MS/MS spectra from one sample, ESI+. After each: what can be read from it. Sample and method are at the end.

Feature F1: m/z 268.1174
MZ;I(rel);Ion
150.0911;100;C9H12NO+ loss of C4H6O4
162.0909;42;C10H12NO+ loss of C3H6O4
177.0880;27;
180.1016;58;C10H14NO2+ loss of C3H4O3
190.0859;27;C11H12NO2+ loss of C2H6O3
208.0965;66;C11H14NO3+ loss of C2H4O2
222.1121;51;C12H16NO3+ loss of CH2O2
225.0309;75;
226.1070;53;C11H16NO4+ loss of C2H2O
268.1182;40;C13H18NO5+ precursor
Best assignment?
Ion formula probably C13H18NO5+. Confidence 0.78. Elutes at 3.9 min.

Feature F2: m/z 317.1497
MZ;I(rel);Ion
120.0806;15;C8H10N+ loss of C9H11NO4
137.0595;2;
148.0754;100;C9H10NO+ loss of C8H11NO3
149.0788;5;
152.0703;3;
179.0699;3;
299.1383;12;C17H19N2O3+ loss of H2O
Best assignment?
Ion formula probably C17H21N2O4+. Confidence 0.81. Elutes at 3.9 min.

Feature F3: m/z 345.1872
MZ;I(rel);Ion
109.1010;6;C8H13+
150.0547;5;
163.0723;55;
177.0880;100;
187.1479;8;C14H19+ loss of CH11NaO7
203.1044;5;
204.1074;6;
207.0985;63;
239.1246;9;C11H20NaO4+ loss of C4H10O3
327.1943;7;
What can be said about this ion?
Ion formula probably C15H30NaO7+. Another ion of the same compound would help confirm this. Confidence 0.71. Elutes at 3.8 min.

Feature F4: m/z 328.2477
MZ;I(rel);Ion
81.0697;56;C6H9+
109.1010;100;C8H13+
119.0854;54;C9H11+
145.1010;73;C11H13+ loss of C7H21NO4
147.1166;52;C11H15+ loss of C7H19NO4
187.1477;74;
189.1634;70;
203.0698;66;
265.1780;71;
311.1993;92;
What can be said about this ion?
Ion formula probably C18H34NO4+. Confidence 0.85. Elutes at 3.9 min.

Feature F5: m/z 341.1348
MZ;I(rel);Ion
163.0362;8;C7H8NaO3+ loss of C11H14O2
189.0543;14;C11H9O3+ loss of C7H13NaO2
194.1170;3;
195.1207;5;
201.0883;35;C11H14NaO2+ loss of C7H8O3
202.0916;2;
202.1200;3;
278.0497;7;
319.0760;5;
341.1351;100;C18H22NaO5+ precursor
Best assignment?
Likely formula C18H22O5 ([M+Na]+, ion C18H22NaO5+). Another ion of the same compound would help confirm this. Confidence 0.81. Elutes at 4.0 min.

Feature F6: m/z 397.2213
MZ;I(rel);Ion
97.1011;23;C7H13+
145.1010;23;C11H13+
187.1478;25;C14H19+
205.1584;100;C14H21O+ loss of C7H12O6
233.1532;85;C15H21O2+ loss of C6H12O5
251.1635;32;C15H23O3+ loss of C6H10O4
343.1893;30;C21H27O4+ loss of 3 H2O
351.2160;31;C20H31O5+ loss of CH2O2
361.1995;38;C21H29O5+ loss of 2 H2O
379.2085;43;
Identity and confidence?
Likely formula C21H32O7 ([M+H]+, ion C21H33O7+). Class: Prenol lipids. Confidence 0.77. Elutes at 4.0 min.

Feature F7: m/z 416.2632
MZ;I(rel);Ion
145.1009;49;C11H13+
159.1165;46;C12H15+
187.1479;44;C14H19+
201.1634;67;C15H21+
205.1585;40;C14H21O+
231.1738;35;
263.1609;50;
327.1949;36;C21H27O3+ loss of H11NO4
345.2052;100;C21H29O4+ loss of H9NO3
363.2159;73;C21H31O5+ loss of 2 H2O + NH3
Annotation?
Likely formula C21H34O7 ([M+NH4]+, ion C21H38NO7+). Confidence 0.81. Elutes at 4.0 min.

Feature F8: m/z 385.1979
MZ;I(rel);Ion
59.0493;4;C3H7O+
69.0699;4;C5H9+
86.0963;3;
141.0544;5;C7H9O3+
169.0492;3;C8H9O4+
175.0750;3;C11H11O2+
245.1508;51;C14H22NaO2+ loss of C7H8O3
246.1543;5;
330.2138;3;
385.1977;100;C21H30NaO5+ precursor
Identity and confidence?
Likely formula C21H30O5 ([M+Na]+, ion C21H30NaO5+). Confidence 0.84. Elutes at 4.1 min.

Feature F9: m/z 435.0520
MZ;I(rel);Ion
287.0697;29;C19H11O3+ loss of C4H4O4S
315.0645;24;C20H11O4+ loss of C3H4O3S
316.0720;100;C20H12O4+•
317.0757;13;
347.0363;7;C20H11O4S+ loss of C3H4O3
371.0363;17;
399.0313;10;
399.1767;6;
417.1865;19;
435.0525;74;C23H15O7S+ precursor
What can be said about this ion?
Ion formula probably C23H15O7S+. Another ion of the same compound would help confirm this. Confidence 0.76. Elutes at 3.9 min.

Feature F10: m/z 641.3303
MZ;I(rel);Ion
102.0912;21;
123.0438;7;C7H7O2+
163.1115;13;C11H15O+
181.1220;13;C11H17O2+
258.1708;6;
267.1378;11;C18H19O2+
285.1481;18;C18H21O3+
303.1583;24;C18H23O4+
321.1689;100;C18H25O5+
322.1725;10;
What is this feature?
Ion formula probably C36H49O10+. Confidence 0.81. Elutes at 3.9 min.

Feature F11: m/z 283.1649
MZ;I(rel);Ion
84.0806;7;C5H10N+ loss of C9H13NO4
98.0962;4;C6H12N+ loss of C8H11NO4
110.0962;33;C7H12N+ loss of C7H11NO4
177.0881;6;
209.1644;36;C12H21N2O+ loss of C2H2O3
237.1593;26;C13H21N2O2+ loss of CH2O2
247.1687;4;
255.1698;100;C13H23N2O3+ loss of CO
256.1729;8;
283.1645;83;C14H23N2O4+ precursor
Which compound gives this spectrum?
Likely formula C14H22N2O4 ([M+H]+, ion C14H23N2O4+). Class: Carboxylic acids and derivatives. Confidence 0.85. Elutes at 4.1 min.

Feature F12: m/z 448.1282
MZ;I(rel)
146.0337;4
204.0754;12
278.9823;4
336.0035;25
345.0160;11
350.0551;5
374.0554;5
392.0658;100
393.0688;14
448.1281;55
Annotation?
Neutral losses: C4H8 to 392.0658. Formula candidates: C22H21F3N3O2S+ (score 0.47, explains 87%). Elutes at 4.1 min.

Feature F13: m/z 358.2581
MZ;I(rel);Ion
62.0602;5;C2H8NO+
81.0698;5;C6H9+
84.0807;3;
101.0232;5;C4H5O3+
102.0912;100;C5H12NO+
103.0945;3;
123.1166;18;C9H15+
128.1068;4;C7H14NO+
341.1729;3;
358.2579;56;C19H36NO5+ precursor
What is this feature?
Ion formula probably C19H36NO5+. Confidence 0.61. Elutes at 3.9 min.
Possible structures for C19H35NO5 [M+H]+ (probability): CCCCOC(=O)CCC(=O)OC1CC(C)(C)N(CCO)C(C)(C)C1 (in silico), p=0.12; other, p=0.88

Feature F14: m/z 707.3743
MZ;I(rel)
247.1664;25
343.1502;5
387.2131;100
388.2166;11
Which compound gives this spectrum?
Formula candidates: C39H56NaO10+ (score 0.27, explains 94%). Elutes at 3.9 min.

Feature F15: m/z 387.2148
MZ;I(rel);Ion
103.0541;6;C8H7+
123.0439;6;C7H7O2+
150.0672;7;C9H10O2+•
193.0493;27;C10H9O4+ loss of C11H23NaO
201.0542;6;C12H9O3+ loss of C9H23NaO2
219.0648;6;C12H11O4+ loss of C9H21NaO
247.1665;30;C14H24NaO2+ loss of C7H8O3
326.0776;11;
351.0856;20;
387.2132;100;C21H32NaO5+ precursor
Best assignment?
Likely formula C21H32O5 ([M+Na]+, ion C21H32NaO5+). Confidence 0.78. Elutes at 4.0 min.

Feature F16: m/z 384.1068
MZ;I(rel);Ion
69.0698;45;C5H9+
95.0490;33;C6H7O+
123.0438;46;C7H7O2+
141.0543;98;C7H9O3+
149.1322;58;
169.0492;74;C8H9O4+
175.0750;55;C11H11O2+
211.0959;31;
247.0596;100;C13H11O5+ loss of C7H7NO2
329.2103;32;
What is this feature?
Ion formula probably C20H18NO7+. Another ion of the same compound would help confirm this. Confidence 0.69. Elutes at 4.1 min.

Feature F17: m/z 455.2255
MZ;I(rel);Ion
250.1521;1;
292.1266;1;
306.1414;2;C13H21N3NaO4+ loss of C9H11NO
313.1629;11;C15H22N4NaO2+ loss of C7H10O3
321.1891;4;C14H26N4NaO3+ loss of C8H6O2
331.1732;16;C15H24N4NaO3+ loss of C7H8O2
332.1763;2;
349.1838;35;C15H26N4NaO4+ loss of C7H6O
350.1867;4;
455.2254;100;C22H32N4NaO5+ precursor
What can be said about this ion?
[M+Na]+ of C22H32N4O5; a weak lead is CC(C)CC1NC(=O)C(C)N(C)C(=O)CNC(=O)C(C(O)c2ccccc2)N(C)C1=O or something close to it. Confidence 0.52. Elutes at 4.1 min.
Possible structures for C22H32N4O5 [M+Na]+ (probability): CC(C)CC1NC(=O)C(C)N(C)C(=O)CNC(=O)C(C(O)c2ccccc2)N(C)C1=O, p=0.52; other, p=0.48

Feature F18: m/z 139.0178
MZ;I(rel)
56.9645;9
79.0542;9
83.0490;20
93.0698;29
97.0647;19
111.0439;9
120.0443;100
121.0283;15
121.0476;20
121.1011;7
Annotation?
Probably not a sample metabolite as such: calcium adduct ion, CaC4H7N2O+. A better scan would help confirm this. Confidence 0.77. Elutes at 4.1 min.

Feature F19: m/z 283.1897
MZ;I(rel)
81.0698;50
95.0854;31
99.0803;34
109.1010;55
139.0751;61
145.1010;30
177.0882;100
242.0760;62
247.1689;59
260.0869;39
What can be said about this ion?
Neutral losses: 2 H2O to 247.1689. Small ions: 109.1010 C8H13+, 99.0803 C6H11O+, 95.0854 C7H11+, 81.0698 C6H9+. Elutes at 4.0 min.

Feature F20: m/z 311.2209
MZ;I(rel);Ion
81.0697;45;C6H9+
93.0697;33;C7H9+
95.0853;39;C7H11+
107.0853;29;C8H11+
119.0853;29;C9H11+ loss of C9H20O4
121.1010;35;
133.1009;29;C10H13+ loss of C8H18O4
150.0910;100;
275.2003;46;C18H27O2+ loss of 2 H2O
295.1533;27;
Annotation?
The ion is C18H31O4+. Confidence 1.00. Elutes at 4.0 min.

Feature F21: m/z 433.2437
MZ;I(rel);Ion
58.0653;100;C3H8N+
160.0754;92;C10H10NO+
169.0605;24;C7H9N2O3+
171.1489;23;C9H19N2O+
199.1438;30;C10H19N2O2+
214.1183;56;C9H16N3O3+
217.0968;20;C12H13N2O2+
238.1546;41;C12H20N3O2+ loss of C10H13NO3
327.2021;17;C15H27N4O4+ loss of C7H6O
415.2322;28;C22H31N4O4+ loss of H2O
What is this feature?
[M+H]+ of C22H32N4O5; a weak lead is CC(C)CC1NC(=O)C(C)N(C)C(=O)CNC(=O)C(C(O)c2ccccc2)N(C)C1=O or something close to it. Class: Carboxylic acids and derivatives. Confidence 0.66. Elutes at 4.1 min.
Possible structures for C22H32N4O5 [M+H]+ (probability): CC(C)CC1NC(=O)C(C)N(C)C(=O)CNC(=O)C(C(O)c2ccccc2)N(C)C1=O, p=0.66; other, p=0.34

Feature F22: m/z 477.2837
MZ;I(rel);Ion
85.0646;73;C5H9O+
113.0595;63;C6H9O2+
293.1894;66;
311.1998;88;C21H27O2+ loss of C6H14O5
329.2110;50;C21H29O3+ loss of C6H12O4
405.2412;34;C27H33O3+ loss of H8O4
423.2518;32;C27H35O4+ loss of 3 H2O
441.2621;41;C27H37O5+ loss of 2 H2O
459.2730;98;C27H39O6+ loss of H2O
477.2838;100;C27H41O7+ precursor
What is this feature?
Likely formula C27H40O7 ([M+H]+, ion C27H41O7+). Confidence 0.79. Elutes at 4.0 min.

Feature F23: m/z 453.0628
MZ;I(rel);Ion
286.0619;13;C19H10O3+•
287.0697;85;C19H11O3+ loss of C4H6O5S
288.0746;14;
315.0645;44;C20H11O4+ loss of C3H6O4S
316.0714;29;C20H12O4+•
333.0753;11;C20H13O5+ loss of C3H4O3S
343.0414;11;C21H11O3S+ loss of C2H6O5
371.0363;29;
435.0523;100;C23H15O7S+ loss of H2O
436.0557;16;
Annotation?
Likely formula C23H16O8S ([M+H]+, ion C23H17O8S+). Confidence 0.78. Elutes at 3.9 min.

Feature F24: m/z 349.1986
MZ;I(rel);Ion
97.0646;11;C6H9O+
109.1010;5;C8H13+
145.1009;5;C11H13+
148.0390;12;
187.1478;6;C14H19+ loss of C4H11NaO5
194.0445;23;
313.1793;5;
330.2120;5;
331.1877;12;C18H28NaO4+ loss of H2O
349.1980;100;C18H30NaO5+ precursor
Which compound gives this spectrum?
Ion formula probably C18H30NaO5+. A better scan would help confirm this. Confidence 0.81. Elutes at 4.0 min.

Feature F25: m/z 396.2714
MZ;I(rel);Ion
95.0854;5;C7H11+
109.1011;5;C8H13+
145.1010;5;C11H13+
159.1166;8;C12H15+
197.0806;10;C10H13O4+ loss of C12H25NO
221.1530;6;C14H21O2+ loss of C8H17NO3
229.1583;12;
247.1689;15;C16H23O2+ loss of C6H15NO3
265.1794;7;C16H25O3+ loss of C6H13NO2
396.2742;100;C22H38NO5+ precursor
What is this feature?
Ion formula probably C22H38NO5+. Confidence 0.70. Elutes at 4.1 min.

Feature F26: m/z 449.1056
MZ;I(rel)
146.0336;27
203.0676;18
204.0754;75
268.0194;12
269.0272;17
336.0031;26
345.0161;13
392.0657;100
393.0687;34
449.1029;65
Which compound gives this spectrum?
Ion formula probably C20H26NaO6S2+. A better scan would help confirm this. Elutes at 4.1 min.

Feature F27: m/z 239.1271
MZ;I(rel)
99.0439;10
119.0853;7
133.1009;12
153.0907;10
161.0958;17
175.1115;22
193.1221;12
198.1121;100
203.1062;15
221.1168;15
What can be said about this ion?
Likely formula C13H18O4 ([M+H]+, ion C13H19O4+). Some main peaks are unassigned, so the spectrum may be mixed. Elutes at 4.0 min.

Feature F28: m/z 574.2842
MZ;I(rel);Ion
81.0698;14;C6H9+
84.0806;13;C5H10N+
99.0439;13;C5H7O2+
102.0912;11;C5H12NO+
115.0388;12;C5H7O3+
123.1166;41;C9H15+
159.0649;78;C7H11O4+
216.1227;100;C10H18NO4+
360.1644;62;C16H26NO8+
574.2846;47;C27H44NO12+ precursor
What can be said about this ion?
Ion formula probably C27H44NO12+. Confidence 0.78. Elutes at 4.0 min.

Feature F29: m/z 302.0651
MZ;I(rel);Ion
161.0956;5;
227.0444;6;
231.0647;9;C13H11O4+ loss of C2HNO2
256.0590;5;C14H10NO4+ loss of CH2O2
261.1091;28;
279.1184;7;
283.1325;5;
284.0547;74;C15H10NO5+ loss of H2O
285.0545;6;
302.0652;100;C15H12NO6+ precursor
Which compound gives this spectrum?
Likely formula C15H11NO6 ([M+H]+, ion C15H12NO6+). Confidence 0.75. Elutes at 4.0 min.

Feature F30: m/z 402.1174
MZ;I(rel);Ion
137.0595;13;C8H9O2+
163.0386;100;C9H7O3+
164.0420;6;
181.0492;32;C9H9O4+
193.0493;9;C10H9O4+
205.0492;15;C11H9O4+ loss of C9H11NO4
247.0597;57;C13H11O5+ loss of C7H9NO3
261.1458;8;
265.0702;59;C13H13O6+ loss of C7H7NO2
297.0752;14;C17H13O5+ loss of C3H7NO3
What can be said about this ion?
Ion formula probably C20H20NO8+. Confidence 0.68. Elutes at 3.9 min.

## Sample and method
Source: Alternaria
Mass spectrometer: Q Exactive
Sample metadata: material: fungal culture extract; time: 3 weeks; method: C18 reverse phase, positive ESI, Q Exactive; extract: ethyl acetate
Title: Chemical and Genetic Fungal Diversity
